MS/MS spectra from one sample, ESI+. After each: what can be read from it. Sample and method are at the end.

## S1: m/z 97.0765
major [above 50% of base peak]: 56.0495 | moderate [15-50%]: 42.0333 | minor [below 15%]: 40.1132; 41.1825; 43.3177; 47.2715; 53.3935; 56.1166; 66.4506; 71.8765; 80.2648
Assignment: Composition C5H9N2+; not identified further. It comes off at 3.9 min.
Peak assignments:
56.0495 C3H6N+ loss of C2H3N
42.0333 C2H4N+ loss of C3H5N

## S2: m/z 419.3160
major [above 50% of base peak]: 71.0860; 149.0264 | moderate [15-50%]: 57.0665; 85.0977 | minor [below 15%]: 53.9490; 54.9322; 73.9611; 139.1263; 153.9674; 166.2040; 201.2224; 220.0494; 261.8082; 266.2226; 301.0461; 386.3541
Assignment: Composition C26H43O4+; not identified further. This scan alone may not settle the call. Much of the strong signal is not assigned to this ion. It comes off at 3.9 min.

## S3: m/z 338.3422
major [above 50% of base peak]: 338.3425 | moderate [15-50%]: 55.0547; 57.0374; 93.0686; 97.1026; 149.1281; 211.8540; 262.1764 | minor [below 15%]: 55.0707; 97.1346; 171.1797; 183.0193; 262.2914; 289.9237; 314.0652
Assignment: Composition C22H44NO+; not identified further. This scan alone may not settle the call. It comes off at 3.9 min.

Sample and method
Species: Arabidopsis thaliana
Method: Q-TOF positive MS/MS
Genotype: transgenic line 133 (introduced gene)
Project: Metabolomics Workbench ST000320 - GNPS - Single treatment gene impact on Arabidopsis metabolites
Repository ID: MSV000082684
